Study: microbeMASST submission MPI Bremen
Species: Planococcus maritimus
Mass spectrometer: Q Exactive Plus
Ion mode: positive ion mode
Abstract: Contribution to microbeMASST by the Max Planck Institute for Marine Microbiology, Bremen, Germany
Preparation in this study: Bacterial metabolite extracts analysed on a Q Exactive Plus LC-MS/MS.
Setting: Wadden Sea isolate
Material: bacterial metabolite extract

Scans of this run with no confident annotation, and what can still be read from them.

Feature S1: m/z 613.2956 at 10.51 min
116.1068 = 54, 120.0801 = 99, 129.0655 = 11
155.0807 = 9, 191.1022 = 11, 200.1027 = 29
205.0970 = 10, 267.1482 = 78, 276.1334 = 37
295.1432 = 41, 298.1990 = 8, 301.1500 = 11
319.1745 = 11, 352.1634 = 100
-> Low-mass fragments fit 129.0655 C5H9N2O2+, 120.0801 C8H10N+, 116.1068 C6H14NO+. Commonly read as 120.0801 (phenylalanine immonium), though other structures fit.

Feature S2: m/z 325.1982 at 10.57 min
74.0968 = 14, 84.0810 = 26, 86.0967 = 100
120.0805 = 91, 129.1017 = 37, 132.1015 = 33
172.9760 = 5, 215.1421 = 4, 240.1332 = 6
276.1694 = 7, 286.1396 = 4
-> Low-mass fragments fit 132.1015 C6H14NO2+, 120.0805 C8H10N+, 86.0967 C5H12N+, 84.0810 C5H10N+, 74.0968 C4H12N+. Commonly read as 120.0805 (phenylalanine immonium), 86.0967 (leucine or isoleucine immonium), 84.0810 (lysine or pipecolate immonium), though other structures fit.

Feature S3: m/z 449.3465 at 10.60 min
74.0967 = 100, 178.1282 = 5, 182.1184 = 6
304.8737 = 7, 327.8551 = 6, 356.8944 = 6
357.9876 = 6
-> Low-mass fragments fit 74.0967 C4H12N+. Tentative formulas, best first: C25H45N4O3+ (score 0.10, explains 41%).

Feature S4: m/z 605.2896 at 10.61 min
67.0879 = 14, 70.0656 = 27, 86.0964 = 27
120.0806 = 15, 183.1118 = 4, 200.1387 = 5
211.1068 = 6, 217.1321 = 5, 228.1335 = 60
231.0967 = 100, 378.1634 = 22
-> Best ion formula, uncertain: C28H41N6O9+. Estimated probability 0.82.
Structure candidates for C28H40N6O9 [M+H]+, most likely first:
  CC(C)CC(NC(=O)C(N)CC(N)=O)C(=O)NC(Cc1ccccc1)C(=O)NC(CC(=O)N1CCCC1C(=O)O)C(=O)O (in silico) 0.09
  CC(C)CC(NC(=O)C(CC(N)=O)NC(=O)C(N)Cc1ccccc1)C(=O)N1CCCC1C(=O)NC(CC(=O)O)C(=O)O (in silico) 0.08
  not listed 0.83
Peak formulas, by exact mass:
  m/z 70.0656 C4H8N+
  m/z 86.0964 C5H12N+
  m/z 120.0806 C8H10N+
  m/z 183.1118 C9H15N2O2+
  m/z 200.1387 C9H18N3O2+
  m/z 211.1068 C10H15N2O3+
  m/z 228.1335 C10H18N3O3+
  m/z 231.0967 C9H15N2O5+

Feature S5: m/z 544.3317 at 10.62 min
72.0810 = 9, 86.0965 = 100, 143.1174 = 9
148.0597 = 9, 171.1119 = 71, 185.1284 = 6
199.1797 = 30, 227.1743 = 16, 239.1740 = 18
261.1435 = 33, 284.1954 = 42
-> Best ion formula, uncertain: C25H46N5O8+. Estimated probability 0.72.
Peak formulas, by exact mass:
  m/z 72.0810 C4H10N+
  m/z 86.0965 C5H12N+
  m/z 143.1174 C7H15N2O+
  m/z 148.0597 C5H10NO4+
  m/z 171.1119 C8H15N2O2+
  m/z 185.1284 C9H17N2O2+
  m/z 199.1797 C11H23N2O+
  m/z 227.1743 C12H23N2O2+
  m/z 239.1740 C11H21N5O+•
  m/z 261.1435 C11H21N2O5+
  m/z 284.1954 C14H26N3O3+

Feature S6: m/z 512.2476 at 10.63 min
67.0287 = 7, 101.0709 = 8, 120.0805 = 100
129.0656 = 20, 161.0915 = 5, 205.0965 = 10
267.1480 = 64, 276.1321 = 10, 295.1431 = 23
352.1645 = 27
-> Likely formula C26H33N5O6 ([M+H]+, ion C26H34N5O6+). Estimated probability 0.79.
Structure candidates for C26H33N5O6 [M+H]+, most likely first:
  CC(NC(=O)C(C)NC(=O)CNC(=O)C(Cc1ccccc1)NC(=O)C(N)Cc1ccccc1)C(=O)O (in silico) 0.09
  CC(NC(=O)C(Cc1ccccc1)NC(=O)C(Cc1ccccc1)NC(=O)C(N)CCC(N)=O)C(=O)O (in silico) 0.03
  CC(NC(=O)C(CCC(N)=O)NC(=O)C(Cc1ccccc1)NC(=O)C(N)Cc1ccccc1)C(=O)O (in silico) 0.03
  not listed 0.85
Peak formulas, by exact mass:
  m/z 67.0287 C3H3N2+
  m/z 101.0709 C4H9N2O+
  m/z 120.0805 C8H10N+
  m/z 129.0656 C5H9N2O2+
  m/z 161.0915 C6H13N2O3+
  m/z 205.0965 C11H13N2O2+
  m/z 267.1480 C17H19N2O+
  m/z 295.1431 C18H19N2O2+
  m/z 352.1645 C20H22N3O3+

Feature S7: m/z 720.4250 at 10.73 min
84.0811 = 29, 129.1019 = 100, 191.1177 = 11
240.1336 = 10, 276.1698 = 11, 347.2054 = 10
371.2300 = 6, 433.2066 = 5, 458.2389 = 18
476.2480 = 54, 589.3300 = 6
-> Low-mass fragments fit 129.1019 C6H13N2O+, 84.0811 C5H10N+. Commonly read as 84.0811 (lysine or pipecolate immonium), though other structures fit.

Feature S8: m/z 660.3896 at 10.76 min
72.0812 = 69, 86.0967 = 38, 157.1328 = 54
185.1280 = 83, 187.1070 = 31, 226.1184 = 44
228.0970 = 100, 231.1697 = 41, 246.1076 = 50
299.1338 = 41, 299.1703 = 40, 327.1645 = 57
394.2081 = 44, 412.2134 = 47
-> Best ion formula, uncertain: C29H54N7O10+. Estimated probability 0.61.
Peak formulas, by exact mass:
  m/z 72.0812 C4H10N+
  m/z 86.0967 C5H12N+
  m/z 157.1328 C8H17N2O+
  m/z 185.1280 C9H17N2O2+
  m/z 187.1070 C8H15N2O3+
  m/z 226.1184 C10H16N3O3+
  m/z 228.0970 C9H14N3O4+
  m/z 231.1697 C11H23N2O3+
  m/z 246.1076 C9H16N3O5+
  m/z 327.1645 C13H27O9+
  m/z 412.2134 C13H30N7O8+

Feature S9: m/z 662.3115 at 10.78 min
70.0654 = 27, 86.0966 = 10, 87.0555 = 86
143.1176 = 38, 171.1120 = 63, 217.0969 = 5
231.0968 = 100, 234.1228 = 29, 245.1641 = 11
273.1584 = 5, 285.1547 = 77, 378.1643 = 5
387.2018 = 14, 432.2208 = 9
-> Low-mass fragments fit 143.1176 C7H15N2O+, 87.0555 C3H7N2O+, 86.0966 C5H12N+, 70.0654 C4H8N+. Commonly read as 70.0654 (proline immonium), though other structures fit.

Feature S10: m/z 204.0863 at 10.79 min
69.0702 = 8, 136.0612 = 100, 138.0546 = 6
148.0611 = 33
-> Low-mass fragments fit 138.0546 C7H8NO2+, 136.0612 C5H6N5+, 69.0702 C5H9+. Commonly read as 136.0612 (protonated adenine), though other structures fit. Tentative formulas, best first: C9H10N5O+ (score 0.17, explains 76%).

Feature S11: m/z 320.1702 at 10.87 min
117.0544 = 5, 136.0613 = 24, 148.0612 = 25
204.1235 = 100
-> Likely formula C15H21N5O3 ([M+H]+, ion C15H22N5O3+). Estimated probability 0.99.
Structure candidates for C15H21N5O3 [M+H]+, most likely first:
  CC(C)=CCNc1ncnc2c1ncn2C1CC(O)C(CO)O1 0.30
  5  -Deoxy-deoxyzeatin riboside, CC(C)=CCNc1ncnc2c1ncn2C1OC(C)C(O)C1O 0.04
  not listed 0.66
Peak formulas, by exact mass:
  m/z 117.0544 C5H9O3+
  m/z 136.0613 C5H6N5+
  m/z 148.0612 C6H6N5+
  m/z 204.1235 C10H14N5+

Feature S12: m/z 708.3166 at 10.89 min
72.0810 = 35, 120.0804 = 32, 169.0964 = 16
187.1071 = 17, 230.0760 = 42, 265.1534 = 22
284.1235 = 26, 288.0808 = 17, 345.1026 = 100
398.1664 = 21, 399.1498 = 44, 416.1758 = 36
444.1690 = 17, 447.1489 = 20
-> Low-mass fragments fit 120.0804 C8H10N+, 72.0810 C4H10N+. Commonly read as 120.0804 (phenylalanine immonium), though other structures fit.

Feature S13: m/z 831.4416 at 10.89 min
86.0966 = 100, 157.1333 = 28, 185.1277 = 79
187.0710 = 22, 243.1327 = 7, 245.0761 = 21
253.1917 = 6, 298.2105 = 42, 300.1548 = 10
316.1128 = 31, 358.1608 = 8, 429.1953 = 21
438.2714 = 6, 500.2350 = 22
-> Low-mass fragments fit 157.1333 C8H17N2O+, 86.0966 C5H12N+. Commonly read as 86.0966 (leucine or isoleucine immonium), though other structures fit.

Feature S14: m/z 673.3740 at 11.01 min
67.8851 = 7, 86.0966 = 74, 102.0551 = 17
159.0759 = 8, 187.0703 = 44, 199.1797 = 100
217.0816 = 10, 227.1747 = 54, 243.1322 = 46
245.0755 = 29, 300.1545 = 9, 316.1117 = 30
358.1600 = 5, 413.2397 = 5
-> Best ion formula, uncertain: C30H53N6O11+. Estimated probability 0.51.
Structure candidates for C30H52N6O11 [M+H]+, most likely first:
  CC(C)CC(NC(=O)C(N)CC(=O)O)C(=O)NC(C)C(=O)NC(CC(C)C)C(=O)NC(CC(C)C)C(=O)NC(CCC(=O)O)C(=O)O 0.06
  CC(C)CC(NC(=O)C(CC(=O)O)NC(=O)C(C)NC(=O)C(CC(C)C)NC(=O)C(CC(C)C)NC(=O)C(N)CCC(=O)O)C(=O)O 0.05
  CCC(C)C(NC(=O)C(N)CC(C)C)C(=O)NC(CC(C)C)C(=O)NC(CCC(=O)O)C(=O)NC(C)C(=O)NC(CC(=O)O)C(=O)O (in silico) 0.04
  not listed 0.85
Peak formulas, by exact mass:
  m/z 86.0966 C5H12N+
  m/z 102.0551 C4H8NO2+
  m/z 159.0759 C6H11N2O3+
  m/z 187.0703 C7H11N2O4+
  m/z 199.1797 C11H23N2O+
  m/z 217.0816 C8H13N2O5+
  m/z 227.1747 C12H23N2O2+
  m/z 243.1322 C9H17N5O3+•
  m/z 300.1545 C13H22N3O5+
  m/z 316.1117 C24H14N+
  m/z 413.2397 C19H33N4O6+

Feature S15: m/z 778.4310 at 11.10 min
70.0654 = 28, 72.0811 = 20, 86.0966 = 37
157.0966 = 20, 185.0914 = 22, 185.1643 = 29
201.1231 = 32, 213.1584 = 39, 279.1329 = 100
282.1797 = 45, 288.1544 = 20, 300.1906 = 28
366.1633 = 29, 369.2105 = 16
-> Low-mass fragments fit 157.0966 C7H13N2O2+, 86.0966 C5H12N+, 72.0811 C4H10N+, 70.0654 C4H8N+. Commonly read as 86.0966 (leucine or isoleucine immonium), 70.0654 (proline immonium), though other structures fit.
